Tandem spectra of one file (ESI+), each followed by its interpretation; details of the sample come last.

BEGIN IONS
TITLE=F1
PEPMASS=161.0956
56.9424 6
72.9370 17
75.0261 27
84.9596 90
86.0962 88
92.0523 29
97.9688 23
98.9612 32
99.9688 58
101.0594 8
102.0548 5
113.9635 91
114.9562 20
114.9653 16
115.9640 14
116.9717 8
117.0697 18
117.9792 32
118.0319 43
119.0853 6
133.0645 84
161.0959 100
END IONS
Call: Mass differences fit C2H4 to 133.0645. Fragments with one fitting formula: 119.0853 C9H11+, 117.0697 C9H9+, 86.0962 C5H12N+. Possible markers: 86.0962 (leucine or isoleucine immonium). Retention time: 2.1 min.

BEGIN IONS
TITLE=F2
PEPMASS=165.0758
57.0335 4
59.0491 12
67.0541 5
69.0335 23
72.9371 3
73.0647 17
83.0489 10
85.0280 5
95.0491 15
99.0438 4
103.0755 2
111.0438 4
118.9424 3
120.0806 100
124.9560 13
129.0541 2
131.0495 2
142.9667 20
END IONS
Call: Fragments with one fitting formula: 73.0647 C4H9O+, 59.0491 C3H7O+. Retention time: 2.1 min.

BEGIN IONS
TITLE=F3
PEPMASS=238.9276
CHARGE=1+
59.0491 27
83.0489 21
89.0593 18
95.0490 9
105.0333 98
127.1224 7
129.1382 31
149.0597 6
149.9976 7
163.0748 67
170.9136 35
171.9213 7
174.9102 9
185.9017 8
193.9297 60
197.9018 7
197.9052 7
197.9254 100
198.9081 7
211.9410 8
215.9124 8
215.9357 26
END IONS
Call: No confident match or formula. Retention time: 2.1 min.

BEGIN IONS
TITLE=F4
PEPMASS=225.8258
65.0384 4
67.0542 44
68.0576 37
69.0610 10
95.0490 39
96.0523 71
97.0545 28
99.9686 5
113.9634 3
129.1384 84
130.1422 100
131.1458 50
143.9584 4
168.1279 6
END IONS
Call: Not annotated. Retention time: 2.1 min.

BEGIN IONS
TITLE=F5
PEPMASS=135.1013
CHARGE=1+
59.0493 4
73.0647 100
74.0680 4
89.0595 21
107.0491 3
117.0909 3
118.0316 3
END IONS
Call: Likely 2-(2-Ethoxyethoxy)ethanol, CCOCCOCCO (C6H14O3, [M+H]+). Class: Organooxygen compounds. Estimated probability 0.80. Retention time: 2.1 min.
Candidates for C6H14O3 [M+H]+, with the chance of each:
- 80% 2-(2-Ethoxyethoxy)ethanol, CCOCCOCCO
- 20% not listed
Peaks:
- 89.0595 = C4H9O2+ loss of C2H6O
- 73.0647 = C4H9O+ (piece *CCOCC)
- 59.0493 = C3H7O+ loss of C3H8O2

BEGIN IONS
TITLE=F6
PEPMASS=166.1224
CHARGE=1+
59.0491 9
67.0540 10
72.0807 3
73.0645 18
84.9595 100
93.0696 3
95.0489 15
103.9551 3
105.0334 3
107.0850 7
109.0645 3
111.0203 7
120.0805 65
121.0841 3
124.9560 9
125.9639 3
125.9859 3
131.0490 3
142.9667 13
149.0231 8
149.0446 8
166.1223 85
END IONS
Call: Best ion formula, uncertain: C10H16NO+. Retention time: 2.1 min.

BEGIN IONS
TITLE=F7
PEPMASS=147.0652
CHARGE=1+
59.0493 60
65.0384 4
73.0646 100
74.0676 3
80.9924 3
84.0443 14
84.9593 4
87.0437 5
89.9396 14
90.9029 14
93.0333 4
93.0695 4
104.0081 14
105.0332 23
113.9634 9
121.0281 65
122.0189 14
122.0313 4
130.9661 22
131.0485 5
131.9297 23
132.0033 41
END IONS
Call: C6H11O4+; most likely C6H10O4 as [M+H]+. No structure assigned. Much of the strong signal is not assigned to this ion. Retention time: 2.1 min.

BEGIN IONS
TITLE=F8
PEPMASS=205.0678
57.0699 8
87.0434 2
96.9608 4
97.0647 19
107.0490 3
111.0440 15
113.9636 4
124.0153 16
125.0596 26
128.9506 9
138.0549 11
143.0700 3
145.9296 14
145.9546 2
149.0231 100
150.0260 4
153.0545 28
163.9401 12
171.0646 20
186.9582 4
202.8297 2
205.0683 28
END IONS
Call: Ion formula C6H14NaO6+; adduct and structure open. This ion alone may not settle the call. Much of the strong signal is not assigned to this ion. Retention time: 2.1 min.

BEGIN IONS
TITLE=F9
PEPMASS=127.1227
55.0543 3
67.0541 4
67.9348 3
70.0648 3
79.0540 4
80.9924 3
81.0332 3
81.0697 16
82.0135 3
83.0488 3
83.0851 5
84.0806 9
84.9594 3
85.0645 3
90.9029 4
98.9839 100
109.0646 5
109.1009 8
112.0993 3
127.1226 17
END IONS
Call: C7H15N2+; most likely C7H14N2 as [M+H]+. No structure assigned. Much of the strong signal is not assigned to this ion. Retention time: 2.1 min.

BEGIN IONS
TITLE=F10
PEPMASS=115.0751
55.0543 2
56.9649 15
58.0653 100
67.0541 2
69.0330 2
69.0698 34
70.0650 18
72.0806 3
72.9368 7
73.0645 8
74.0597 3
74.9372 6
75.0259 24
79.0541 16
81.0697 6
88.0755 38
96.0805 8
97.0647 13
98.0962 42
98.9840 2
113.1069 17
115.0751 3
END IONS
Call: Mass differences fit H2O to 97.0647, 2 H2O to 79.0541, CH2O2 to 69.0698. Fragments with one fitting formula: 97.0647 C6H9O+, 81.0697 C6H9+, 73.0645 C4H9O+, 70.0650 C4H8N+, 69.0698 C5H9+, 58.0653 C3H8N+. Possible markers: 70.0650 (proline immonium). Retention time: 2.1 min.

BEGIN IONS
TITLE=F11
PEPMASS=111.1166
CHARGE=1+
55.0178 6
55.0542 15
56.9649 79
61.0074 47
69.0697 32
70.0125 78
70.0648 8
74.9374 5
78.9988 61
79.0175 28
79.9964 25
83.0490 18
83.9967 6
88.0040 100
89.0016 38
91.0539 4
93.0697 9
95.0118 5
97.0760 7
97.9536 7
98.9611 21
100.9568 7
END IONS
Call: Best ion formula, uncertain: C8H15+. A better scan would help confirm this. Much of the strong signal is not assigned to this ion. Retention time: 2.1 min.

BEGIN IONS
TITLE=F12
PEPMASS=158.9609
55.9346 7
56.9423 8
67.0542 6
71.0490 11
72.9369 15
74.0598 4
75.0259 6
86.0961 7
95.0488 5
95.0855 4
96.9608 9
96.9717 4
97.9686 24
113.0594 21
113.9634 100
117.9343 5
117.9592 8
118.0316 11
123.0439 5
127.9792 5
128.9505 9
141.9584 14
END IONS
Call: Likely inorganic or metal-containing ion. Estimated probability 0.80. Retention time: 2.1 min.

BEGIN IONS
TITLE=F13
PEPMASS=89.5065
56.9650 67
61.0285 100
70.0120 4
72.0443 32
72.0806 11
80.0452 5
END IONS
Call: Unassigned. Retention time: 2.1 min.

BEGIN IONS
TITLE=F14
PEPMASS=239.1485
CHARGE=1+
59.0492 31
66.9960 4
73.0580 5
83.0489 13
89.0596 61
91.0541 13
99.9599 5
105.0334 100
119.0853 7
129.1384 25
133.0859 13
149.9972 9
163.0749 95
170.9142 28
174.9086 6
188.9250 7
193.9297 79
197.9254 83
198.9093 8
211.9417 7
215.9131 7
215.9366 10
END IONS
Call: Best ion formula, uncertain: C10H23O6+. A better scan would help confirm this. Much of the strong signal is not assigned to this ion. Retention time: 2.1 min.

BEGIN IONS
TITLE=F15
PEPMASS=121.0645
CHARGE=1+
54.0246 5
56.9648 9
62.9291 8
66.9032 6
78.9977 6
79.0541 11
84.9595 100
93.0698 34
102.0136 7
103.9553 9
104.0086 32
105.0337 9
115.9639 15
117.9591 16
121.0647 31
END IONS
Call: Ion formula C8H9O+; adduct and structure open. A better scan would help confirm this. Much of the strong signal is not assigned to this ion. Retention time: 2.2 min.

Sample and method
Listed for the study as a whole: Aspergillaceae sp., Meruliaceae sp.
Acquired on: Q Exactive Plus
Preparation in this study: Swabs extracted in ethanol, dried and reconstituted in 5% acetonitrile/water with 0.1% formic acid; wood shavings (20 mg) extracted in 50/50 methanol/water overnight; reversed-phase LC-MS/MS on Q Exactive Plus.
Run details: method: reverse phase LC-MS/MS, Q Exactive Plus; extract: ethanol swab extract; material: surface swab of wetted wood coupon (microbial growth)
Study: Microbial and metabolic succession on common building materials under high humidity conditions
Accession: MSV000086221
